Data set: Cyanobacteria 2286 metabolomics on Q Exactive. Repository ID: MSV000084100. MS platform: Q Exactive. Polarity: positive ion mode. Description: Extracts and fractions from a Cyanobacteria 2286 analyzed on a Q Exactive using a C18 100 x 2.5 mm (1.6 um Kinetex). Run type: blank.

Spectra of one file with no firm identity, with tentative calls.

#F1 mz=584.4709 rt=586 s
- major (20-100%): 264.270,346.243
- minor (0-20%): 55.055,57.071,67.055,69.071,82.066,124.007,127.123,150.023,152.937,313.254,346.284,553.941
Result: Fragment formulas: 346.243 C18H36NO3S+, 264.270 C18H34N+, 82.066 C5H8N+. [M+H-H2O]+ of C34H67NO5S; a weak lead is N-(hexadecanoyl)-deoxysphing-4-enine-1-sulfonate, CCCCCCCCCCCCCC=CC(O)C(CS(=O)(=O)O)NC(=O)CCCCCCCCCCCCCCC or something close to it. Class: Fatty Acyls. Estimated probability 0.56.
Structure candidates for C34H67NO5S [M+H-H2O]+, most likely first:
0.56 N-(hexadecanoyl)-deoxysphing-4-enine-1-sulfonate, CCCCCCCCCCCCCC=CC(O)C(CS(=O)(=O)O)NC(=O)CCCCCCCCCCCCCCC
0.44 not listed

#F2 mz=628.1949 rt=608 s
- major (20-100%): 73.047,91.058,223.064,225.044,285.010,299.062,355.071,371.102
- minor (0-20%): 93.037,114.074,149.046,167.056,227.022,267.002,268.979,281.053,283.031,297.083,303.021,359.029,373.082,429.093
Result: Likely siloxane background ion. Estimated probability 0.95.

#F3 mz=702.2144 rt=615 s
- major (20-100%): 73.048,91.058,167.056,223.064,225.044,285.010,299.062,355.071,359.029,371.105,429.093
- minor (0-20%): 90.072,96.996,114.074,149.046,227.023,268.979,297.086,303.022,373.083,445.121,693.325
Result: Likely siloxane background ion. Estimated probability 0.95.

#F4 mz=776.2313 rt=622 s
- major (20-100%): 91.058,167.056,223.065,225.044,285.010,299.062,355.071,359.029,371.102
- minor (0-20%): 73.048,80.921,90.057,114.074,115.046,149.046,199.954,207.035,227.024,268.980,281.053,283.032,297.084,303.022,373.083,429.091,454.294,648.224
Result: Likely siloxane background ion. Estimated probability 0.95.

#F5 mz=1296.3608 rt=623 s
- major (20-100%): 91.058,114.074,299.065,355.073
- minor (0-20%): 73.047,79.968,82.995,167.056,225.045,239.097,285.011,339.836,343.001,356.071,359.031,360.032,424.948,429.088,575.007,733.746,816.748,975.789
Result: Likely siloxane background ion. Estimated probability 0.95.

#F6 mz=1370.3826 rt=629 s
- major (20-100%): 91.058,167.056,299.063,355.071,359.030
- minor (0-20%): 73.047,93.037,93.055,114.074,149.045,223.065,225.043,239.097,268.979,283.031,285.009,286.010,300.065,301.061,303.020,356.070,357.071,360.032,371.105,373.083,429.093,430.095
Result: Likely siloxane background ion. Estimated probability 0.95.

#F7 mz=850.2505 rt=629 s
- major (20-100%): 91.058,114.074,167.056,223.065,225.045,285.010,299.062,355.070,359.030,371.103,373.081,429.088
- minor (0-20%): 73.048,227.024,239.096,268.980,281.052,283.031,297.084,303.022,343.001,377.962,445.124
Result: Likely siloxane background ion. Estimated probability 0.95.

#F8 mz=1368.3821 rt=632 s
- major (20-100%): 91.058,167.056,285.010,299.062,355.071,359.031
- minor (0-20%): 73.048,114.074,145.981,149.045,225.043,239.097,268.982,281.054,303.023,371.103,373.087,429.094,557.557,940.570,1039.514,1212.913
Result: Likely siloxane background ion. Estimated probability 0.95.
